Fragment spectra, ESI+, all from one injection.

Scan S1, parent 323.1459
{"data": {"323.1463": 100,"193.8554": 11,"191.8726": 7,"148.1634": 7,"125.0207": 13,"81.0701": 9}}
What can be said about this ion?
Tentative composition C15H24NaO6+. It comes off at 275 s.

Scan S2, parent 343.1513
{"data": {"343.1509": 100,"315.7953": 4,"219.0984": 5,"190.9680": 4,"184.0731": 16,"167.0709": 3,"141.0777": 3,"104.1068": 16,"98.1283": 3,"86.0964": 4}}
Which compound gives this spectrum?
By mass alone: 104.1068 C5H14NO+, 86.0964 C5H12N+. It comes off at 221 s.

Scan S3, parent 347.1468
{"data": {"347.1455": [100, "C17H24NaO6+ precursor"],"329.1737": 5,"329.1353": [8, "C17H22NaO5+ (loss of H2O)"],"245.1143": [6, "C13H18NaO3+"],"236.7654": 5,"189.0921": 5,"153.0402": 26,"149.0594": [7, "C9H9O2+"],"136.0608": 5,"135.0441": [4, "C8H7O2+"],"133.0644": [5, "C9H9O+"],"107.0487": [6, "C7H7O+"],"95.0486": [6, "C6H7O+"],"79.0542": [8, "C6H7+"]}}
What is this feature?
Tentative composition C17H24NaO6+. A better scan would help confirm this. It comes off at 233 s.

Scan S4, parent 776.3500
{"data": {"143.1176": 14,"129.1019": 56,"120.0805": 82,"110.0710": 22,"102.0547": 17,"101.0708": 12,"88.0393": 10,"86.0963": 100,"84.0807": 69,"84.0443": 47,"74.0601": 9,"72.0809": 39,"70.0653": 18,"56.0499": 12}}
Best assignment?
By mass alone: 143.1176 C7H15N2O+, 129.1019 C6H13N2O+, 120.0805 C8H10N+, 110.0710 C5H8N3+, 102.0547 C4H8NO2+, 101.0708 C4H9N2O+, 88.0393 C3H6NO2+, 86.0963 C5H12N+, 84.0807 C5H10N+, 84.0443 C4H6NO+, 74.0601 C3H8NO+, 72.0809 C4H10N+, 70.0653 C4H8N+, 56.0499 C3H6N+. It comes off at 273 s.

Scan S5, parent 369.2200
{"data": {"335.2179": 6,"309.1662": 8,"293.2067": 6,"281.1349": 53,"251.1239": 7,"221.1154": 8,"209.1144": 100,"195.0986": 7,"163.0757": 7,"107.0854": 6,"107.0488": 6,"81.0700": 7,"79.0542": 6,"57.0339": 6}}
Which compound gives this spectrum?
By mass alone: 107.0854 C8H11+, 107.0488 C7H7O+, 81.0700 C6H9+, 79.0542 C6H7+, 57.0339 C3H5O+. It comes off at 278 s.

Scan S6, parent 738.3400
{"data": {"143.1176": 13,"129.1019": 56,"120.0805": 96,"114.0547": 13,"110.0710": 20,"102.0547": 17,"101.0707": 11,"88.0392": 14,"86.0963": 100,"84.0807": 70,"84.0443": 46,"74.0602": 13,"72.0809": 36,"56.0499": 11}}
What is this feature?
Formula candidates: C30H52N5O16+, score 0.09. By mass alone: 143.1176 C7H15N2O+, 129.1019 C6H13N2O+, 120.0805 C8H10N+, 114.0547 C5H8NO2+, 110.0710 C5H8N3+, 102.0547 C4H8NO2+, 101.0707 C4H9N2O+, 88.0392 C3H6NO2+, 86.0963 C5H12N+, 84.0807 C5H10N+, 84.0443 C4H6NO+, 74.0602 C3H8NO+, 72.0809 C4H10N+, 56.0499 C3H6N+. It comes off at 247 s.

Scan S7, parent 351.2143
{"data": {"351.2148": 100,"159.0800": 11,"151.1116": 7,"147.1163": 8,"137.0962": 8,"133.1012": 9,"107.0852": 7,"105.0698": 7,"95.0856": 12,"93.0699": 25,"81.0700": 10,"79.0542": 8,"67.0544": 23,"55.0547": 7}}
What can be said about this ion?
By mass alone: 151.1116 C10H15O+, 147.1163 C11H15+, 137.0962 C9H13O+, 133.1012 C10H13+, 107.0852 C8H11+, 105.0698 C8H9+, 95.0856 C7H11+, 93.0699 C7H9+, 81.0700 C6H9+, 79.0542 C6H7+, 67.0544 C5H7+, 55.0547 C4H7+. It comes off at 255 s.

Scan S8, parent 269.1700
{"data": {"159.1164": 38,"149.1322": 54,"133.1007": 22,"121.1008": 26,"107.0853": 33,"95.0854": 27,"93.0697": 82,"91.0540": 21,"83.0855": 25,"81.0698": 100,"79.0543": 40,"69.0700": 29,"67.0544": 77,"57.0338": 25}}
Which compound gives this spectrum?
By mass alone: 107.0853 C8H11+, 95.0854 C7H11+, 93.0697 C7H9+, 83.0855 C6H11+, 81.0698 C6H9+, 79.0543 C6H7+, 69.0700 C5H9+, 67.0544 C5H7+, 57.0338 C3H5O+. It comes off at 250 s.

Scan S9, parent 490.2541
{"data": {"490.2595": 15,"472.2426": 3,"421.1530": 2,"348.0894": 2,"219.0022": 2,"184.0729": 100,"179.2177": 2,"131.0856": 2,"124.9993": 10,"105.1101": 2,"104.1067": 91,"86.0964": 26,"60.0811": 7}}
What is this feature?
By mass alone: 104.1067 C5H14NO+, 86.0964 C5H12N+, 60.0811 C3H10N+. It comes off at 230 s.

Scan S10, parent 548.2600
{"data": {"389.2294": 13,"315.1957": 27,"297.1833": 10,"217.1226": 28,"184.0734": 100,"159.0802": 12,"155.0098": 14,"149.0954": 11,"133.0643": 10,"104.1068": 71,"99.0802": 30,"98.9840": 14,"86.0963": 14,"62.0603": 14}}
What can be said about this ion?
Formula candidates: C25H43NO10P+, score 0.54; C30H39NNaO7+, score 0.19. Under C25H43NO10P+: peaks explained: 389.2294 C16H38O8P+, 315.1957 C20H27O3+, 217.1226 C14H17O2+, 184.0734 C5H15NO4P+, 159.0802 C11H11O+, 155.0098 C3H8O5P+, 149.0954 C10H13O+, 133.0643 C9H9O+, 104.1068 C5H14NO+, 99.0802 C6H11O+, 98.9840 H4O4P+, 86.0963 C5H12N+, 62.0603 C2H8NO+. It comes off at 268 s.

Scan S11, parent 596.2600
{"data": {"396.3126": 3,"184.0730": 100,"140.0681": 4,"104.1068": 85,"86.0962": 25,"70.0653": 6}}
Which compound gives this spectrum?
Formula candidates: C34H39NNaO7+, score 0.20. By mass alone: 104.1068 C5H14NO+, 86.0962 C5H12N+, 70.0653 C4H8N+. It comes off at 244 s.

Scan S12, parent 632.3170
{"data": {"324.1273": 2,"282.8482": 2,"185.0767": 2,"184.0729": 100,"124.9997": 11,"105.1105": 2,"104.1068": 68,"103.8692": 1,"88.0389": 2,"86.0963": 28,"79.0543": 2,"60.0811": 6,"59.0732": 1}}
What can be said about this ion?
By mass alone: 104.1068 C5H14NO+, 86.0963 C5H12N+, 60.0811 C3H10N+. It comes off at 280 s.

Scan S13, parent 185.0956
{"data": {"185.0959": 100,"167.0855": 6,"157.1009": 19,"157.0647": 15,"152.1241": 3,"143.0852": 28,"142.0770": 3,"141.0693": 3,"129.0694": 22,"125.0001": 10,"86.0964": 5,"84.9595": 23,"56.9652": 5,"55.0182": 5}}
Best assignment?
Precursor loses H2O to 167.0855, CO to 157.1009, C2H4 to 157.0647, C2H2O to 143.0852. By mass alone: 157.1009 C12H13+, 143.0852 C11H11+, 141.0693 C11H9+, 129.0694 C10H9+, 55.0182 C3H3O+. It comes off at 216 s.

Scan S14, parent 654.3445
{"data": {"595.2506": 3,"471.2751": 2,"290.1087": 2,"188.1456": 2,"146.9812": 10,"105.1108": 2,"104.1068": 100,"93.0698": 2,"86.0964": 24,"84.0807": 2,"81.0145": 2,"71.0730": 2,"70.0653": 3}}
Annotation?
By mass alone: 104.1068 C5H14NO+, 86.0964 C5H12N+. It comes off at 262 s.

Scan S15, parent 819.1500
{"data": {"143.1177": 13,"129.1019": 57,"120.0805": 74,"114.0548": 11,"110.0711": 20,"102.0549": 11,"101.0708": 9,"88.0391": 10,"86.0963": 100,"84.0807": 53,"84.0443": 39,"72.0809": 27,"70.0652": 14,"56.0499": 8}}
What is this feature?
By mass alone: 143.1177 C7H15N2O+, 129.1019 C6H13N2O+, 120.0805 C8H10N+, 114.0548 C5H8NO2+, 110.0711 C5H8N3+, 102.0549 C4H8NO2+, 101.0708 C4H9N2O+, 88.0391 C3H6NO2+, 86.0963 C5H12N+, 84.0807 C5H10N+, 84.0443 C4H6NO+, 72.0809 C4H10N+, 70.0652 C4H8N+, 56.0499 C3H6N+. It comes off at 283 s.

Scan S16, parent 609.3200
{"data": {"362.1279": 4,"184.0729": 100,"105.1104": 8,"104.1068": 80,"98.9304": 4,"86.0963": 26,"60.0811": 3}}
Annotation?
By mass alone: 104.1068 C5H14NO+, 86.0963 C5H12N+. It comes off at 249 s.

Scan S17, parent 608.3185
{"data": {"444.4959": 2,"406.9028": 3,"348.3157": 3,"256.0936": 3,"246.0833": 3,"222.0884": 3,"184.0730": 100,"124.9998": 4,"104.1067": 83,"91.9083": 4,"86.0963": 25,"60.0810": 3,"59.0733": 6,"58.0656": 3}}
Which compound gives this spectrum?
Formula candidates: C28H51NO11P+, score 0.48; C33H47NNaO8+, score 0.13. By mass alone: 104.1067 C5H14NO+, 86.0963 C5H12N+. It comes off at 287 s.

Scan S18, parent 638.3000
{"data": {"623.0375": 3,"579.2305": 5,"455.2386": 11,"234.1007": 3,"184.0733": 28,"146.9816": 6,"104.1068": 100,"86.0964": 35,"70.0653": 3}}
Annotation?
By mass alone: 104.1068 C5H14NO+, 86.0964 C5H12N+. It comes off at 233 s.

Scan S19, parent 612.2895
{"data": {"554.2230": 1,"553.2159": [13, "C25H39NaO10P+ (loss of C3H9N)"],"429.2231": 9,"184.0730": 17,"146.9812": [6, "C2H5NaO4P+"],"105.1103": 1,"104.1068": [100, "C5H14NO+"],"86.0963": [17, "C5H12N+"],"60.0811": 3}}
Which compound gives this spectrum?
Tentative composition C28H48NNaO10P+. It comes off at 270 s.

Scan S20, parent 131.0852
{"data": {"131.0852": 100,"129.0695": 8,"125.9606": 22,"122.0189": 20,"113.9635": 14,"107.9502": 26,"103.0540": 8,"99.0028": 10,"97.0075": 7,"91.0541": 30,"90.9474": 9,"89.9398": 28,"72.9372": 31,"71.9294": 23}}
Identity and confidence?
Tentative composition C10H11+. Some main peaks are unassigned, so the spectrum may be mixed. It comes off at 238 s.

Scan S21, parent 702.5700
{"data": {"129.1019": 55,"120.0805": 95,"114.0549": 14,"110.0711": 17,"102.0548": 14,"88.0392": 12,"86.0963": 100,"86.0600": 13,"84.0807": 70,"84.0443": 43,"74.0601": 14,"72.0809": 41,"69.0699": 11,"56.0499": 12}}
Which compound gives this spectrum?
By mass alone: 129.1019 C6H13N2O+, 120.0805 C8H10N+, 114.0549 C5H8NO2+, 110.0711 C5H8N3+, 102.0548 C4H8NO2+, 88.0392 C3H6NO2+, 86.0963 C5H12N+, 86.0600 C4H8NO+, 84.0807 C5H10N+, 84.0443 C4H6NO+, 74.0601 C3H8NO+, 72.0809 C4H10N+, 69.0699 C5H9+, 56.0499 C3H6N+. It comes off at 250 s.

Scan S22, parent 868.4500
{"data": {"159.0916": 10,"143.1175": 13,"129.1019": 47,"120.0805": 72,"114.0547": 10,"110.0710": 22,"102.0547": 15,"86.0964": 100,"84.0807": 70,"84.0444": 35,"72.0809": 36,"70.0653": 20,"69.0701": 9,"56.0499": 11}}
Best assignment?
By mass alone: 159.0916 C10H11N2+, 143.1175 C7H15N2O+, 129.1019 C6H13N2O+, 120.0805 C8H10N+, 114.0547 C5H8NO2+, 110.0710 C5H8N3+, 102.0547 C4H8NO2+, 86.0964 C5H12N+, 84.0807 C5H10N+, 84.0444 C4H6NO+, 72.0809 C4H10N+, 70.0653 C4H8N+, 69.0701 C5H9+, 56.0499 C3H6N+. It comes off at 282 s.

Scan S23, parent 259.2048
{"data": {"259.2051": [100, "C18H27O+ precursor"],"241.1943": [42, "C18H25+ (loss of H2O)"],"185.1320": [16, "C14H17+ (loss of C4H10O)"],"173.1319": [17, "C13H17+ (loss of C5H10O)"],"161.1323": [29, "C12H17+ (loss of C6H10O)"],"147.1169": [23, "C11H15+"],"145.1012": [15, "C11H13+"],"143.0851": [30, "C11H11+"],"119.0854": [16, "C9H11+"],"116.0704": 49,"105.0694": [18, "C8H9+"],"102.0547": 30,"91.0540": [15, "C7H7+"],"67.0545": [15, "C5H7+"]}}
Best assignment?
Ion formula C18H27O+; adduct and structure open. It comes off at 266 s.

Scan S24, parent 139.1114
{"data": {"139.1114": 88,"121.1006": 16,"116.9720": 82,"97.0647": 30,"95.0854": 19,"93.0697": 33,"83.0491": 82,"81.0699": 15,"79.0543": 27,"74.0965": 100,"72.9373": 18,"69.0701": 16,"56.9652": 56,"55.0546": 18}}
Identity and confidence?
C9H15O+; most likely C9H14O as [M+H]+. No structure assigned. It comes off at 247 s.

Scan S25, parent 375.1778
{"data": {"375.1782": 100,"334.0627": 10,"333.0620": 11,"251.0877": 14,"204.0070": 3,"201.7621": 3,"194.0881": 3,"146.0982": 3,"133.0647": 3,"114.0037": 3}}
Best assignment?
Tentative composition C19H28NaO6+. A better scan would help confirm this. It comes off at 217 s.

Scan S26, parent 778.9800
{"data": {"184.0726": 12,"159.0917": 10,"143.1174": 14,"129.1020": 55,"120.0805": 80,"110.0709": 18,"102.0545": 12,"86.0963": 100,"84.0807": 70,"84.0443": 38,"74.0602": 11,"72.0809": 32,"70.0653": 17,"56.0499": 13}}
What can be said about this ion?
By mass alone: 159.0917 C10H11N2+, 143.1174 C7H15N2O+, 129.1020 C6H13N2O+, 120.0805 C8H10N+, 110.0709 C5H8N3+, 102.0545 C4H8NO2+, 86.0963 C5H12N+, 84.0807 C5H10N+, 84.0443 C4H6NO+, 74.0602 C3H8NO+, 72.0809 C4H10N+, 70.0653 C4H8N+, 56.0499 C3H6N+. It comes off at 254 s.

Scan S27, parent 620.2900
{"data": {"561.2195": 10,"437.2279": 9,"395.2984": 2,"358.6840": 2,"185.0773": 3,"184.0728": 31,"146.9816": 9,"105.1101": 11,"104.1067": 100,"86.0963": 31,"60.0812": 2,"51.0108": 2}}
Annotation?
By mass alone: 104.1067 C5H14NO+, 86.0963 C5H12N+. It comes off at 268 s.

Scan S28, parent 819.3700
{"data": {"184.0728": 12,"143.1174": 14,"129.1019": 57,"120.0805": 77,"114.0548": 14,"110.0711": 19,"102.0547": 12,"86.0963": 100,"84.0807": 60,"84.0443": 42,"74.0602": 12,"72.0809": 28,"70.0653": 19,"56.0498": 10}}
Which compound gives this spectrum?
By mass alone: 143.1174 C7H15N2O+, 129.1019 C6H13N2O+, 120.0805 C8H10N+, 114.0548 C5H8NO2+, 110.0711 C5H8N3+, 102.0547 C4H8NO2+, 86.0963 C5H12N+, 84.0807 C5H10N+, 84.0443 C4H6NO+, 74.0602 C3H8NO+, 72.0809 C4H10N+, 70.0653 C4H8N+, 56.0498 C3H6N+. It comes off at 284 s.

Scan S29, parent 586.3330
{"data": {"511.8240": 3,"431.8547": 3,"363.3115": 4,"184.0729": [92, "C5H15NO4P+"],"140.0679": 3,"139.8333": 3,"124.9998": [4, "C2H6O4P+"],"105.1103": 4,"104.1068": [100, "C5H14NO+"],"97.0562": 3,"86.0964": [19, "C5H12N+"],"84.0809": 3,"59.0732": 5,"58.0656": 4}}
Which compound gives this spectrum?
Tentative composition C26H53NO11P+. This ion alone may not settle the call. It comes off at 234 s.

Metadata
Source: Mus musculus
Mass spectrometer: Q Exactive
Preparation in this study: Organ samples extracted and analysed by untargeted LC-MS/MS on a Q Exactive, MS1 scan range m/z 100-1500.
Sex: female
Dataset: ABX 3D Mouse Plates 22-28
Accession: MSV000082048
